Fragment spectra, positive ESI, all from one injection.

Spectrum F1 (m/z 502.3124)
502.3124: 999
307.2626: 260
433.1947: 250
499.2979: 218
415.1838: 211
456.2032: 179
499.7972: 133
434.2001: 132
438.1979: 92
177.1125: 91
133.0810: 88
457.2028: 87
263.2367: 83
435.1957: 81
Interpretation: Best ion formula, uncertain: C27H45NNaO6+. This scan alone may not settle the call. Elutes at 355 s.

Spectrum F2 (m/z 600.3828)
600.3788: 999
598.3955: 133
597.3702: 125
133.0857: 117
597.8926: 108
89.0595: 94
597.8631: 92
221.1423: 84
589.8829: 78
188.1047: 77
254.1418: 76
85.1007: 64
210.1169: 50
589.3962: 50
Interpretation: Small ions: 133.0857 C6H13O3+, 89.0595 C4H9O2+, 85.1007 C6H13+. Formula: undetermined. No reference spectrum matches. Elutes at 358 s.

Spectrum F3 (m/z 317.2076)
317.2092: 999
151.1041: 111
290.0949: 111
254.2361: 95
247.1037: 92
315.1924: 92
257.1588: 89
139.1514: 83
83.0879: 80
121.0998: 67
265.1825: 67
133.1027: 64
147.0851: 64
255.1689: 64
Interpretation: Best ion formula, uncertain: C18H30NaO3+. This scan alone may not settle the call. Elutes at 352 s.

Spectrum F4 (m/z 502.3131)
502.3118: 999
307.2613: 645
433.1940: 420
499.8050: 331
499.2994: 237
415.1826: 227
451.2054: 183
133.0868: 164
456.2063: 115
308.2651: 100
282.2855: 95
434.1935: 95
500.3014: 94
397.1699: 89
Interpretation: Best ion formula, uncertain: C27H45NNaO6+. This scan alone may not settle the call. Elutes at 354 s.

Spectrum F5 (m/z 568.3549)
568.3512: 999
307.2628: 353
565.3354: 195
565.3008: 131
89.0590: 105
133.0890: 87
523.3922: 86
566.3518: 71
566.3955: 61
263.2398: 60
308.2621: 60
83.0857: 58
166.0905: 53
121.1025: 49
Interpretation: Small ions: 89.0590 C4H9O2+, 83.0857 C6H11+. Formula: undetermined. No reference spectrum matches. Elutes at 352 s.

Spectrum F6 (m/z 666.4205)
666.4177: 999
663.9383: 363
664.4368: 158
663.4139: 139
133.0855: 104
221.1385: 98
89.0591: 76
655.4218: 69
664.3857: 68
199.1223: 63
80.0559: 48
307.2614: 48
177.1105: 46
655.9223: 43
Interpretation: Small ions: 133.0855 C6H13O3+, 89.0591 C4H9O2+. Formula: undetermined. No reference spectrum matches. Elutes at 358 s.

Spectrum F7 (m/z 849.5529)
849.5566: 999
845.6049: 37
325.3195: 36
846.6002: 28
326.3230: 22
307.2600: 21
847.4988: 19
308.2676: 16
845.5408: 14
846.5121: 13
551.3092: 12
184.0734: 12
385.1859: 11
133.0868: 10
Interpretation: Formula: undetermined. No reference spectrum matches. Elutes at 356 s.

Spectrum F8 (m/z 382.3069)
144.0765: 999 C5H10N3O2+
382.3057: 569 precursor
127.0480: 284
341.2144: 267
359.2233: 157
145.0787: 121
282.2817: 72
360.2251: 68
85.0971: 47
126.0635: 46
325.1377: 35
227.0690: 32
281.2880: 32
213.0606: 31
Interpretation: Best ion formula, uncertain: C21H40N3O3+. This scan alone may not settle the call. Estimated probability 0.81. Elutes at 357 s.
